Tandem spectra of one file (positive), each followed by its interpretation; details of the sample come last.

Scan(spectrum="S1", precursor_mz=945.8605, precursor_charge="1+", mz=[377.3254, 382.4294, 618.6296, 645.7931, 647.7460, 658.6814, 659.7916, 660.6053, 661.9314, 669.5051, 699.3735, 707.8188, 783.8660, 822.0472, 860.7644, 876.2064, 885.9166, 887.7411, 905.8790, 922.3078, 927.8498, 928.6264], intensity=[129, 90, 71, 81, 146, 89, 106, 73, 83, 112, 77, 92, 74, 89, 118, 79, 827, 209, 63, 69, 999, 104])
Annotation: Best ion formula, uncertain: C59H113N2O6+. Another ion of the same compound would help confirm this. Retention time: 28.7 min.

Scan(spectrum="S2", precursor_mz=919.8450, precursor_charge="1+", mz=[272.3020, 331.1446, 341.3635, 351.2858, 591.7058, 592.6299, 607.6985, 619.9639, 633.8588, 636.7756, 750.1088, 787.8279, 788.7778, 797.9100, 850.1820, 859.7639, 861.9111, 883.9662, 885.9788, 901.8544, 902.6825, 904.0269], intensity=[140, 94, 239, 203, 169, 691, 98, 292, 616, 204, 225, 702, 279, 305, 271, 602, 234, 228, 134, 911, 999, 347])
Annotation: Best ion formula, uncertain: C57H111N2O6+. Another ion of the same compound would help confirm this. Retention time: 28.7 min.

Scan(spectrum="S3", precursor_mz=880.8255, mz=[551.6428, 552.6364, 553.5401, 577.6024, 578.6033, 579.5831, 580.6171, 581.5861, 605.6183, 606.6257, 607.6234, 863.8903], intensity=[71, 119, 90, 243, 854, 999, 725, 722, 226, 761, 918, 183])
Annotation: Best ion formula, uncertain: C55H108NO6+. What was isolated is the M+2 isotope of that ion. Retention time: 28.7 min.

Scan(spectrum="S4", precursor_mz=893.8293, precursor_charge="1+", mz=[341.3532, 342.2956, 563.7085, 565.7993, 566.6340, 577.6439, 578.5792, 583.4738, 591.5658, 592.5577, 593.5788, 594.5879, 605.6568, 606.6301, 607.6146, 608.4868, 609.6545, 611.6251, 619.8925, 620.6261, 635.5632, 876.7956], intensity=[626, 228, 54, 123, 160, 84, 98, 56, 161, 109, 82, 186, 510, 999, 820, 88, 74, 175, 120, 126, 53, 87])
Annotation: Best ion formula, uncertain: C55H109N2O6+. Another ion of the same compound would help confirm this. Retention time: 28.7 min.
Fragment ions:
  m/z 341.3532 C21H45N2O+
  m/z 607.6146 C39H79N2O2+
  m/z 609.6545 C41H85O2+
  m/z 635.5632 C40H75O5+

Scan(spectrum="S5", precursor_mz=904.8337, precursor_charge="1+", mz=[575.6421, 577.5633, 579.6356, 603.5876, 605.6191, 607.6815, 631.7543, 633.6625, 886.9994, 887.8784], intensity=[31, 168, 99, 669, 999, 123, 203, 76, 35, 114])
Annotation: Best ion formula, uncertain: C57H110NO6+. A better scan would help confirm this. Retention time: 28.8 min.

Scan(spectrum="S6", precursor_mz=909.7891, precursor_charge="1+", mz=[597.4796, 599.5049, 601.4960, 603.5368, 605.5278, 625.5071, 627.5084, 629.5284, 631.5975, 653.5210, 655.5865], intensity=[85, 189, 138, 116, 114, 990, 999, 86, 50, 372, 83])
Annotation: The ion is C57H106NaO6+. A better scan would help confirm this. Much of the strong signal is not assigned to this ion. Retention time: 28.8 min.

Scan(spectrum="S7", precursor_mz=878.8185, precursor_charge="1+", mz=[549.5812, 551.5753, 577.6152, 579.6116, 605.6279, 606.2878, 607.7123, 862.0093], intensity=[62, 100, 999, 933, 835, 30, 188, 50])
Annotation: Best ion formula, uncertain: C55H108NO6+. Retention time: 28.8 min.

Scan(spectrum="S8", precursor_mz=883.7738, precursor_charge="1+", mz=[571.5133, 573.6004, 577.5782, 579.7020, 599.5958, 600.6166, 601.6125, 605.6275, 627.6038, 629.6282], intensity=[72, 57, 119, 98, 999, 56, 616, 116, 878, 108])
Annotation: The ion is C55H104NaO6+. A better scan would help confirm this. Retention time: 28.8 min.

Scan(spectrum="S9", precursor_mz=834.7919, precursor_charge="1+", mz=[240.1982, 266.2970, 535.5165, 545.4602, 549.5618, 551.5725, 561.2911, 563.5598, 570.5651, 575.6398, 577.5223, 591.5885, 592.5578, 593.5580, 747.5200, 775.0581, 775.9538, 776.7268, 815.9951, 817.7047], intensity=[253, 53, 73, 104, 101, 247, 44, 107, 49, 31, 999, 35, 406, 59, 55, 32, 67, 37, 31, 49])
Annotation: The ion is C53H104NO5+. Retention time: 28.9 min.

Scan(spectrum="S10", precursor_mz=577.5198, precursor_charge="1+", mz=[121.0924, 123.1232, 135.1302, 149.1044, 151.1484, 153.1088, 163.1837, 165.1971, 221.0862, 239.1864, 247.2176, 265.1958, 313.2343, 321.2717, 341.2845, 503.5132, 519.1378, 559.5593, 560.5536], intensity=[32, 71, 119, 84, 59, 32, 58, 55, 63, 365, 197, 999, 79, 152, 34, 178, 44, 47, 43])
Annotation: Best ion formula, uncertain: C37H69O4+. A better scan would help confirm this. Retention time: 28.9 min.

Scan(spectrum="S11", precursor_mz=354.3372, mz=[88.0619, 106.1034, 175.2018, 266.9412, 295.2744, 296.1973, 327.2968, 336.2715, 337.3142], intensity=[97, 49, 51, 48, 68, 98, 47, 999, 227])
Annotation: Best ion formula, uncertain: C22H44NO2+. Much of the strong signal is not assigned to this ion. Retention time: 28.9 min.

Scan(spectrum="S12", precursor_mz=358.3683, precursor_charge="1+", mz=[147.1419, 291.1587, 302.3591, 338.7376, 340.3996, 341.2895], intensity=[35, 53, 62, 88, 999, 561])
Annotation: Best ion formula, uncertain: C22H48NO2+. Retention time: 28.9 min.

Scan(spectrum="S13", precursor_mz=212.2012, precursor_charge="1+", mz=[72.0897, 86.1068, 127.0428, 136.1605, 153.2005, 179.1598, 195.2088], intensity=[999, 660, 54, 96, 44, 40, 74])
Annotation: Best ion formula, uncertain: C13H26NO+. A better scan would help confirm this. Much of the strong signal is not assigned to this ion. Retention time: 28.9 min.

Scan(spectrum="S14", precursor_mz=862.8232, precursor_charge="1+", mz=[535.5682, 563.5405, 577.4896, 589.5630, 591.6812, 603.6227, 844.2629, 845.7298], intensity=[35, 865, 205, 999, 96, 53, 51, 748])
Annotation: Best ion formula, uncertain: C55H108NO5+. Retention time: 28.9 min.

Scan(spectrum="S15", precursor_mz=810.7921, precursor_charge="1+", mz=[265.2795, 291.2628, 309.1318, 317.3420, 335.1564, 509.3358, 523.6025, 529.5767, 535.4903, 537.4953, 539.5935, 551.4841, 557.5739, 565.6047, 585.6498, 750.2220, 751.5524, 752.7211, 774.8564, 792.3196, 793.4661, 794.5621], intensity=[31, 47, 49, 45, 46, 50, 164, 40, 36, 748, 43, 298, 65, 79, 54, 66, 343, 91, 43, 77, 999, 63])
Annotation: Best ion formula, uncertain: C51H104NO5+. Much of the strong signal is not assigned to this ion. Retention time: 29.0 min.

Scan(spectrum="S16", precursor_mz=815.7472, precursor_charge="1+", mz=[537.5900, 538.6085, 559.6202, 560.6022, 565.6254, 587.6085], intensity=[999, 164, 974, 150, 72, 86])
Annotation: Best ion formula, uncertain: C51H100NaO5+. Another ion of the same compound would help confirm this. Retention time: 29.0 min.

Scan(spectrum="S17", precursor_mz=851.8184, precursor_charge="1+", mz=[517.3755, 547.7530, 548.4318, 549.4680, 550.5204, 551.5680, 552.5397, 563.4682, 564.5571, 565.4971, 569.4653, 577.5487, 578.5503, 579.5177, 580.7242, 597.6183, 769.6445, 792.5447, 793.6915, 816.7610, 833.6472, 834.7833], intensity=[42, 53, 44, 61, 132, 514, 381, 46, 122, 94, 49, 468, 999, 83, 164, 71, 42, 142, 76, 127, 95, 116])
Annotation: Best ion formula, uncertain: C53H107N2O5+. Retention time: 29.0 min.

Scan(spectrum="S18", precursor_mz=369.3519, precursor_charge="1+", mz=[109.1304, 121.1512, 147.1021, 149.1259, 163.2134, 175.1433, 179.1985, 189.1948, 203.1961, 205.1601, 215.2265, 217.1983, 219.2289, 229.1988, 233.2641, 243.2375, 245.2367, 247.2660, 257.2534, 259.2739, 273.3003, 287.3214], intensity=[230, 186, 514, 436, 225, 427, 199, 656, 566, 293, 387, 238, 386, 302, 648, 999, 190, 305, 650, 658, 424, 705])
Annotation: The ion is C27H45+. A better scan would help confirm this. Much of the strong signal is not assigned to this ion. Retention time: 29.1 min.

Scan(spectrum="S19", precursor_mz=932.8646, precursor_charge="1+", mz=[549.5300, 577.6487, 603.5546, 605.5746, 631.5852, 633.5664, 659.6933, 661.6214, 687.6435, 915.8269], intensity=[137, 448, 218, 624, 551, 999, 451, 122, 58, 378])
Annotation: The ion is C59H114NO6+. Retention time: 29.1 min.

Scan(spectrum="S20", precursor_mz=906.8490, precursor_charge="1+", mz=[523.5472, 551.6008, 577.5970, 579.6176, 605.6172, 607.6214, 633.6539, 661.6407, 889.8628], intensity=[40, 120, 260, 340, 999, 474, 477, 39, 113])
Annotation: Best ion formula, uncertain: C57H112NO6+. A better scan would help confirm this. Retention time: 29.1 min.

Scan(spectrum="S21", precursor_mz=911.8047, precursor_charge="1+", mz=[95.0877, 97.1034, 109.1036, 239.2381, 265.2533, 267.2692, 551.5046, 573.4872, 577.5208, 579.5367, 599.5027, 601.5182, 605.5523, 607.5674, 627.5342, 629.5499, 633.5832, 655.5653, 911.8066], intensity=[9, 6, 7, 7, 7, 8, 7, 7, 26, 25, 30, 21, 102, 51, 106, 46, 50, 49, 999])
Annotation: C57H108NaO6+; most likely C57H108O6 as [M+Na]+. No structure assigned. Retention time: 29.1 min.
Fragment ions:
  m/z 239.2381 C16H31O+
  m/z 265.2533 C18H33O+
  m/z 267.2692 C18H35O+
  m/z 551.5046 C35H67O4+
  m/z 577.5208 C37H69O4+
  m/z 579.5367 C37H71O4+
  m/z 599.5027 C37H68NaO4+
  m/z 605.5523 C39H73O4+
  m/z 607.5674 C39H75O4+
  m/z 627.5342 C39H72NaO4+
  m/z 633.5832 C41H77O4+
  m/z 655.5653 C41H76NaO4+
  m/z 911.8066 precursor

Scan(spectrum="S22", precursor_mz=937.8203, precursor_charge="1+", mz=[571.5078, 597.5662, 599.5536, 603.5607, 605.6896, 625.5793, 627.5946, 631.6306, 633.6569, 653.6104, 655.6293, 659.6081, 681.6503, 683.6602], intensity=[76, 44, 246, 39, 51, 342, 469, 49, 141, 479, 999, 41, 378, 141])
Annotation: The ion is C59H110NaO6+. A better scan would help confirm this. Retention time: 29.1 min.

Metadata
Sample origin: Homo sapiens
MS platform: LTQ Orbitrap Velos
Time: 48 h
Treatment: viral protein orf10 plasmid
Strain: HEK293T
Material: cells
Study: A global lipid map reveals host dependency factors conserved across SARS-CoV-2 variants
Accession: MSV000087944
